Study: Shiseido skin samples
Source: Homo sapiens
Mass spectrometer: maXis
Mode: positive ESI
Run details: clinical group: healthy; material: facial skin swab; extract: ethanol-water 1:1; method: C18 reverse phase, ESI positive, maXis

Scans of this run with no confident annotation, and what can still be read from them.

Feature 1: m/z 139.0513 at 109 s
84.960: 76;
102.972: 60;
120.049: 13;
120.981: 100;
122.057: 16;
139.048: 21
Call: Likely inorganic or metal-containing ion. Confidence 0.80.

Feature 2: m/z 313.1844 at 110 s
101.058: 32 C5H9O2+;
102.067: 10;
133.087: 22 C6H13O3+;
134.992: 7 C3H3O6+;
145.087: 52 C7H13O3+;
157.082: 17;
163.094: 17;
177.111: 7 C8H17O4+;
189.109: 9;
207.123: 28 C9H19O5+;
248.904: 8;
251.146: 7;
251.167: 11;
255.101: 7;
288.926: 7;
295.038: 8;
311.253: 7;
313.184: 100 C13H29O8+ (precursor)
Call: Ion C13H29O8+, likely [M+H]+ of C13H28O8; structure open. Confidence 0.72.
Structure candidates for C13H28O8 [M+H]+, most likely first: pentaerythritol ethoxylate (3/4 EO/OH), OCCOCC(COCCO)(COCCO)COCCO: 0.38 | OCCOCCOCCOCC(CO)OCCOCCO: 0.08 | COCCOC(COCCO)C(COCCO)OCCO: 0.05 | other: 0.49

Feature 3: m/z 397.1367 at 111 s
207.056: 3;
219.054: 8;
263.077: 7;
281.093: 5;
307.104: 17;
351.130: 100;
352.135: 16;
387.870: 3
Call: Precursor loses CH2O2 to 351.130. Tentative formulas, best first: C16H21N4O8+ 0.22.

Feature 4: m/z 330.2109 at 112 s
101.060: 11 C5H9O2+;
119.070: 5 C5H11O3+;
133.088: 4 C6H13O3+;
145.084: 4;
146.086: 3;
151.096: 3;
207.122: 7;
313.186: 100 C13H29O8+ (NH3 lost);
314.189: 20
Call: Tentative composition C13H32NO8+. This ion alone may not settle the call. Confidence 0.68.

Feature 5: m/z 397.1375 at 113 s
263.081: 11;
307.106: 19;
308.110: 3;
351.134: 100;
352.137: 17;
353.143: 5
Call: Precursor loses CH2O2 to 351.134. Tentative formulas, best first: C16H21N4O8+ 0.09.

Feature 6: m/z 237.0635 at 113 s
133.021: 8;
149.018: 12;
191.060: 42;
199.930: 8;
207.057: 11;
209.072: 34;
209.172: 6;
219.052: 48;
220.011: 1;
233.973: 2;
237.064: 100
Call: Likely metal adduct ion. Confidence 0.87.

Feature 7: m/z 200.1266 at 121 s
95.083: 5;
96.085: 4;
112.112: 5 C7H14N+ (C3H4O3 lost);
113.115: 5;
115.999: 4;
137.087: 4;
143.980: 5;
154.123: 93 C9H16NO+ (CH2O2 lost);
158.085: 4;
174.980: 3;
176.973: 8;
181.120: 5;
182.088: 4;
182.110: 3;
200.127: 100 C10H18NO3+ (precursor)
Call: Ion C10H18NO3+, likely [M+H]+ of C10H17NO3; structure open. Class: Carboxylic acids and derivatives. This scan alone may not settle the call. Confidence 0.91.
Structure candidates for C10H17NO3 [M+H]+, most likely first: 4-(acetamidomethyl)cyclohexane-1-carboxylic acid, CC(=O)NCC1CCC(C(=O)O)CC1: 0.25 | 1-acetamido-4-methylcyclohexane-1-carboxylic acid, CC(=O)NC1(C(=O)O)CCC(C)CC1: 0.06 | 2-acetamido-2-cyclohexylacetic acid, CC(=O)NC(C(=O)O)C1CCCCC1: 0.05 | other: 0.64

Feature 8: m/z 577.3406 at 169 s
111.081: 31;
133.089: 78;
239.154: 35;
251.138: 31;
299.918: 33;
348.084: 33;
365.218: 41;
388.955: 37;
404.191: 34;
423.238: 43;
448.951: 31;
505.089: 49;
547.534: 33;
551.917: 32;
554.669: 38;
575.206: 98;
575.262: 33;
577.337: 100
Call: Tentative composition C25H53O14+. This scan alone may not settle the call. Some main peaks are unassigned, so the spectrum may be mixed.
